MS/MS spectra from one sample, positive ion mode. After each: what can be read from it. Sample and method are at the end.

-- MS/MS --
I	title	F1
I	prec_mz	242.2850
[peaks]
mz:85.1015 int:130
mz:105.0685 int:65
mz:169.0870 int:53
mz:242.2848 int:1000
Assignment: The ion is C16H36N+. A better scan would help confirm this. Estimated probability 0.98. Elutes at 328 s.
Peak formulas, by exact mass: 85.1015 C6H13+ | 242.2848 C16H36N+ precursor

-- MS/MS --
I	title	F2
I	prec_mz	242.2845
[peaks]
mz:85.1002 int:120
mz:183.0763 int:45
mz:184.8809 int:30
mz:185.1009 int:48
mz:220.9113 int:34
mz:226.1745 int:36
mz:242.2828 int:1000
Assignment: The ion is C16H36N+. Elutes at 329 s.

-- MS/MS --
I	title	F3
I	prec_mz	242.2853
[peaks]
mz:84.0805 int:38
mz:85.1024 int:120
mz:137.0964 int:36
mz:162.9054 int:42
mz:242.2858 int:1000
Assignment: Tentative composition C16H36N+. A better scan would help confirm this. Elutes at 331 s.

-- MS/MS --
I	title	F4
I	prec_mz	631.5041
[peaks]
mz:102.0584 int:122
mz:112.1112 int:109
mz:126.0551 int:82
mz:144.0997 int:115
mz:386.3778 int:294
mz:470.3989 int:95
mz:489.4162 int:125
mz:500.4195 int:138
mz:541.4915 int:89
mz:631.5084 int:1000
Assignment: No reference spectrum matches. Formula: undetermined. Elutes at 346 s.

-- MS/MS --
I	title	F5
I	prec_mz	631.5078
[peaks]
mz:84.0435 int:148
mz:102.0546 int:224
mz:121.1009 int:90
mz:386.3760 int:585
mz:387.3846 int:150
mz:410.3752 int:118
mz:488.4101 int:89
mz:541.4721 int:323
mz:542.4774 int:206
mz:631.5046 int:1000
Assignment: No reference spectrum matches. Formula: undetermined. Elutes at 351 s.

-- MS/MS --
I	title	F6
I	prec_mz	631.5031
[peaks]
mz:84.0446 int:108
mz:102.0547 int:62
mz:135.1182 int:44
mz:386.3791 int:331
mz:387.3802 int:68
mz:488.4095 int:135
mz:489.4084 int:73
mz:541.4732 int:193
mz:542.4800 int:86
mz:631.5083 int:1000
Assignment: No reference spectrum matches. Formula: undetermined. Elutes at 354 s.

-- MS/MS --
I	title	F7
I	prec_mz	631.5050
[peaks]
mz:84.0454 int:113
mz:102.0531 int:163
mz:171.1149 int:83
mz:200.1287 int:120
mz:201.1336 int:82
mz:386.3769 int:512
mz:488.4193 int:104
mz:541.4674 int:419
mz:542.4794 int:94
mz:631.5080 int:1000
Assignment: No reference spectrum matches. Formula: undetermined. Elutes at 354 s.

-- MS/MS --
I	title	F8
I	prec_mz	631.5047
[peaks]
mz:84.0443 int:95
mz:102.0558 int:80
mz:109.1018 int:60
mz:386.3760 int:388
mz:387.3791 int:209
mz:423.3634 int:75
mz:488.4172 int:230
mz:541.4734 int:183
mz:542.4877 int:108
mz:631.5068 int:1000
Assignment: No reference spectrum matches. Formula: undetermined. Elutes at 355 s.

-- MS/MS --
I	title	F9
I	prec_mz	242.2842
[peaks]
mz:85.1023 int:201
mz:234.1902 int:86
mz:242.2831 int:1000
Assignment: The ion is C16H36N+. A better scan would help confirm this. Elutes at 356 s.

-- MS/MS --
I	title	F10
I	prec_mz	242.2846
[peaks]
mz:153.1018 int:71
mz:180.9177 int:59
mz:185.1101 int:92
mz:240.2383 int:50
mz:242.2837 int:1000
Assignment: The ion is C16H36N+. Elutes at 368 s.

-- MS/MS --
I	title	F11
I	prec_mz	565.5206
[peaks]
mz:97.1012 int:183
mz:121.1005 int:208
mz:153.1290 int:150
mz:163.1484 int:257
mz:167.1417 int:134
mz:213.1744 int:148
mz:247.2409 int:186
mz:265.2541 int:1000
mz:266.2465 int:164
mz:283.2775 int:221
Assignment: Tentative composition C36H69O4+. Class: Fatty Acyls. Estimated probability 0.81. Elutes at 382 s.
Peak formulas, by exact mass: 97.1012 C7H13+ | 121.1005 C9H13+ | 163.1484 C12H19+ | 247.2409 C18H31+ | 265.2541 C18H33O+

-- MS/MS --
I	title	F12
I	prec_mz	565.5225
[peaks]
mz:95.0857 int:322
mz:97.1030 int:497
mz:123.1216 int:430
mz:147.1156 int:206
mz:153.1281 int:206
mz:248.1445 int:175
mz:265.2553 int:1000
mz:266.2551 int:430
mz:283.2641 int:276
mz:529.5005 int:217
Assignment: Tentative composition C36H69O4+. A better scan would help confirm this. Some main peaks are unassigned, so the spectrum may be mixed. Elutes at 384 s.

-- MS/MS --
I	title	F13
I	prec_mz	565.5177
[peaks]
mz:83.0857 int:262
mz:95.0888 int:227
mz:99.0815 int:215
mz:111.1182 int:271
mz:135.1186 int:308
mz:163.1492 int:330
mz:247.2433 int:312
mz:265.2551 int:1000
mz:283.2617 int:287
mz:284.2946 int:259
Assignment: The ion is C36H69O4+. A better scan would help confirm this. Elutes at 385 s.

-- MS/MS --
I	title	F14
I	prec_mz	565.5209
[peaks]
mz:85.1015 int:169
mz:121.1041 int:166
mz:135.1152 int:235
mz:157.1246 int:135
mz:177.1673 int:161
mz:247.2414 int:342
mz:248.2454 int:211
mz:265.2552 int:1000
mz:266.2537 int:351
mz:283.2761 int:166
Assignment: The ion is C36H69O4+. A better scan would help confirm this. Elutes at 386 s.

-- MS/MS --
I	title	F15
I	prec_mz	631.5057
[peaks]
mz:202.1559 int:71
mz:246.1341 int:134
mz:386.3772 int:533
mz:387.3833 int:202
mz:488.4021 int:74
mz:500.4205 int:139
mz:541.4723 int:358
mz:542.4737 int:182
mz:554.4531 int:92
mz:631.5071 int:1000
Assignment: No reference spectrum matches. Formula: undetermined. Elutes at 386 s.

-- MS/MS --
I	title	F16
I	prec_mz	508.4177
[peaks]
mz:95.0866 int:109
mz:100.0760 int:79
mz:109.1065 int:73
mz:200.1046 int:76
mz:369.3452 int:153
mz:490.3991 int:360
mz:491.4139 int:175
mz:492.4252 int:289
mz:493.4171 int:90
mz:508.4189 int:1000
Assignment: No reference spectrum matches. Formula: undetermined. Elutes at 386 s.

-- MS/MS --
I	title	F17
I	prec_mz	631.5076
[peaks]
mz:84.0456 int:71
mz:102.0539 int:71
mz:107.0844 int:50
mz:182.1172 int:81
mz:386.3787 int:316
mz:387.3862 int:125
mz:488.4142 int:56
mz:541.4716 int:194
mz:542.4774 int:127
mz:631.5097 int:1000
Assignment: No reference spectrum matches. Formula: undetermined. Elutes at 387 s.

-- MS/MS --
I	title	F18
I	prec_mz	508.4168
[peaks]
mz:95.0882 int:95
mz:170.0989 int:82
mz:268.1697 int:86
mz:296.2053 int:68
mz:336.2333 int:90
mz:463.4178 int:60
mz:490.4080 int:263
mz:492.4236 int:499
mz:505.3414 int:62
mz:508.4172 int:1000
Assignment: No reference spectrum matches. Formula: undetermined. Neutral losses: H2O to 490.4080. Elutes at 390 s.

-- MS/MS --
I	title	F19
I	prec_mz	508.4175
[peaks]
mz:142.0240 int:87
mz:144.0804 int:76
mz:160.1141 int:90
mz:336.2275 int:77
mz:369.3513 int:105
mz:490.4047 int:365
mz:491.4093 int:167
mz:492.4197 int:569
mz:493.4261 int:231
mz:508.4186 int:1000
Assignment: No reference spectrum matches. Formula: undetermined. Neutral losses: H2O to 490.4047. Elutes at 391 s.

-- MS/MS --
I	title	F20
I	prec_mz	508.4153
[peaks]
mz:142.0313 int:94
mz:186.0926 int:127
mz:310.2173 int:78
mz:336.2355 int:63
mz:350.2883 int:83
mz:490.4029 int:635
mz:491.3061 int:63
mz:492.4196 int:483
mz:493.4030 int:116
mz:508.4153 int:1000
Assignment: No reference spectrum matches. Formula: undetermined. Neutral losses: H2O to 490.4029. Elutes at 394 s.

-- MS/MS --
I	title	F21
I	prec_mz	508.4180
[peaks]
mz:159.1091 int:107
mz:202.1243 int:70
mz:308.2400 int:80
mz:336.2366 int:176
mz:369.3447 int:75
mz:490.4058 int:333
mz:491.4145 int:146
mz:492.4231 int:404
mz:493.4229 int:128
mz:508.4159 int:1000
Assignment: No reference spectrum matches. Candidate ion formulas, none certain: C31H58NO2S+ (score 0.64, explains 49%). The first would be C31H57NO2S as [M+H]+. If C31H58NO2S+: fragment formulas: 490.4058 C31H56NOS+, 336.2366 C20H34NOS+, 308.2400 C19H34NS+. Neutral losses: H2O to 490.4058. Elutes at 394 s.

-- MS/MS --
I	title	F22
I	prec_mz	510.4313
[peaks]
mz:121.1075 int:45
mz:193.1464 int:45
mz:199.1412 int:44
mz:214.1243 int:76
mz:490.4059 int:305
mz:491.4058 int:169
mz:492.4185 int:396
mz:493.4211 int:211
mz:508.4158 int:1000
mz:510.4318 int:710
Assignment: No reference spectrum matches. Candidate ion formulas, none certain: C34H56NO2+ (score 0.96, explains 52%). The first would be C34H55NO2 as [M+H]+. Neutral losses: H2O to 492.4185. Elutes at 396 s.

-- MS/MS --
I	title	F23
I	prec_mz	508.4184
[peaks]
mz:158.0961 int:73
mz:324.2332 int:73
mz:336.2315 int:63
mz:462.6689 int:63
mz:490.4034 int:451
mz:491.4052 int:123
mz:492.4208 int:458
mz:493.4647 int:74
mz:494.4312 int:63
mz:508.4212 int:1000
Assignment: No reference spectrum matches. Formula: undetermined. Elutes at 399 s.

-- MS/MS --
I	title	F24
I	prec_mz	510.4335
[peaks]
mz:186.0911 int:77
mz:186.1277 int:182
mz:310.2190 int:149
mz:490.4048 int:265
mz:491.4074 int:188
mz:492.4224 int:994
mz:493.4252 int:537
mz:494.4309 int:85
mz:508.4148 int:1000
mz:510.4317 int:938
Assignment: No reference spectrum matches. Candidate ion formulas, none certain: C34H56NO2+ (score 0.76, explains 60%). The first would be C34H55NO2 as [M+H]+. If C34H56NO2+: assigned ions: 492.4224 C34H54NO+, 186.1277 C13H16N+, 186.0911 C12H12NO+. Neutral losses: H2O to 492.4224. Elutes at 400 s.

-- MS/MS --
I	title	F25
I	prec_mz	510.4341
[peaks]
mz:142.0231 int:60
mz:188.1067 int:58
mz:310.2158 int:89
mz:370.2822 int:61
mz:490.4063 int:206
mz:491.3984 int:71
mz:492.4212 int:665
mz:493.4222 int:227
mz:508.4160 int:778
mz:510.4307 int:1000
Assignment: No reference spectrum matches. Candidate ion formulas, none certain: C31H60NO2S+ (score 0.63, explains 51%). Neutral losses: H2O to 492.4212. Elutes at 401 s.

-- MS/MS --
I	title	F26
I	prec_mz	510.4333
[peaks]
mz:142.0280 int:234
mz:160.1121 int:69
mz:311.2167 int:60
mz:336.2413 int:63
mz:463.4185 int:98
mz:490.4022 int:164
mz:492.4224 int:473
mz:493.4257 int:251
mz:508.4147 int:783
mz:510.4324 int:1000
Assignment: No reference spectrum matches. Candidate ion formulas, none certain: C34H56NO2+ (score 0.78, explains 70%). The first would be C34H55NO2 as [M+H]+. If C34H56NO2+: fragment formulas: 492.4224 C34H54NO+, 160.1121 C11H14N+. Neutral losses: H2O to 492.4224. Elutes at 402 s.

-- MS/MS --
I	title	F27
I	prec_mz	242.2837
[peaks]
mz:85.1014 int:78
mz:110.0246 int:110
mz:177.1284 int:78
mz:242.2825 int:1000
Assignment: The ion is C16H36N+. Elutes at 407 s.

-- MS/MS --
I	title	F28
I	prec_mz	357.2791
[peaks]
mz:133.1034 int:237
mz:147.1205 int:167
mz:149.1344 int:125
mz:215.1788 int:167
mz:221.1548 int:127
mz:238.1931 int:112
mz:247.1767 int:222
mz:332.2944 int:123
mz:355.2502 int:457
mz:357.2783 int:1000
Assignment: The ion is C24H37O2+. A better scan would help confirm this. Elutes at 413 s.

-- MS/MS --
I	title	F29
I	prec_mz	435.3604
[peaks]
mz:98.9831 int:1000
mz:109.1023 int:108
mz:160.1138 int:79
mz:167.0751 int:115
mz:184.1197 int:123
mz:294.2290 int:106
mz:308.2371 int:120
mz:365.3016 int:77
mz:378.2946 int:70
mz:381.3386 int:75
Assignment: [M+H]+ of C24H51O4P; a weak lead is Tris(2-ethylhexyl)phosphate, CCCCC(CC)COP(=O)(OCC(CC)CCCC)OCC(CC)CCCC or something close to it. Estimated probability 0.63. Elutes at 426 s.
Candidates for C24H51O4P [M+H]+, with the chance of each: Tris(2-ethylhexyl)phosphate, CCCCC(CC)COP(=O)(OCC(CC)CCCC)OCC(CC)CCCC 0.43 | trioctyl phosphate, CCCCCCCCOP(=O)(OCCCCCCCC)OCCCCCCCC 0.03 | didodecyl hydrogen phosphate, CCCCCCCCCCCCOP(=O)(O)OCCCCCCCCCCCC 0.03 | not listed 0.51
Peak formulas, by exact mass: 98.9831 H4O4P+

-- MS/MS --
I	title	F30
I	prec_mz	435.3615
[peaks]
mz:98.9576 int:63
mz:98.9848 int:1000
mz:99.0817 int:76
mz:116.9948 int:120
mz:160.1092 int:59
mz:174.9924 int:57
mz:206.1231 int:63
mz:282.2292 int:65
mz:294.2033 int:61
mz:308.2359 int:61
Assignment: [M+H]+ of C24H51O4P; a weak lead is Tris(2-ethylhexyl)phosphate, CCCCC(CC)COP(=O)(OCC(CC)CCCC)OCC(CC)CCCC or something close to it. A better scan would help confirm this. Estimated probability 0.59. Elutes at 426 s.
Candidates for C24H51O4P [M+H]+, with the chance of each: Tris(2-ethylhexyl)phosphate, CCCCC(CC)COP(=O)(OCC(CC)CCCC)OCC(CC)CCCC 0.35 | trioctyl phosphate, CCCCCCCCOP(=O)(OCCCCCCCC)OCCCCCCCC 0.03 | didodecyl hydrogen phosphate, CCCCCCCCCCCCOP(=O)(O)OCCCCCCCCCCCC 0.03 | not listed 0.59
Peak formulas, by exact mass: 98.9848 H4O4P+

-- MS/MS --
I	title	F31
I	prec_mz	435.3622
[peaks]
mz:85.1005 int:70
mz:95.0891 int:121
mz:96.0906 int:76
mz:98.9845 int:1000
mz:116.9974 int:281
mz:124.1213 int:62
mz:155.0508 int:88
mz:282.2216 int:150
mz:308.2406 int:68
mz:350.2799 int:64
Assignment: [M+H]+ of C24H51O4P; a weak lead is Tris(2-ethylhexyl)phosphate, CCCCC(CC)COP(=O)(OCC(CC)CCCC)OCC(CC)CCCC or something close to it. A better scan would help confirm this. Estimated probability 0.59. Elutes at 427 s.
Candidates for C24H51O4P [M+H]+, with the chance of each: Tris(2-ethylhexyl)phosphate, CCCCC(CC)COP(=O)(OCC(CC)CCCC)OCC(CC)CCCC 0.35 | trioctyl phosphate, CCCCCCCCOP(=O)(OCCCCCCCC)OCCCCCCCC 0.03 | didodecyl hydrogen phosphate, CCCCCCCCCCCCOP(=O)(O)OCCCCCCCCCCCC 0.03 | not listed 0.59
Peak formulas, by exact mass: 85.1005 C6H13+ | 98.9845 H4O4P+

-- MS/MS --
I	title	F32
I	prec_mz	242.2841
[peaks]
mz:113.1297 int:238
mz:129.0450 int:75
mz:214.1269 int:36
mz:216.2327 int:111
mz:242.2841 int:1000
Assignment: The ion is C16H36N+. Elutes at 430 s.

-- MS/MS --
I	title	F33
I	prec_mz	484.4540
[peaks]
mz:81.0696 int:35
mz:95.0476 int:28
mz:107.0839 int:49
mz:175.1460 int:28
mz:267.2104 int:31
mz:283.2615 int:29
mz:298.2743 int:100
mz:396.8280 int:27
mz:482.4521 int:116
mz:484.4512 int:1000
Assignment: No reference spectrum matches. Formula: undetermined. Elutes at 437 s.

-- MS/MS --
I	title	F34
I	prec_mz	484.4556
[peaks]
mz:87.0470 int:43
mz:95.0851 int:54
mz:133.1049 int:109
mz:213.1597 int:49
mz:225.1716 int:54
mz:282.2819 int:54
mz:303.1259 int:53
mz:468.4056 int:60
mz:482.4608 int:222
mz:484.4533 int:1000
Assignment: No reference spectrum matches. Formula: undetermined. Elutes at 439 s.

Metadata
Instrument: maXis
This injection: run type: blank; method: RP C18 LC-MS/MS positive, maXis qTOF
Data set: AMG 500 antibiotics 09222016
Tags: Fecal, American Gut, antibiotic
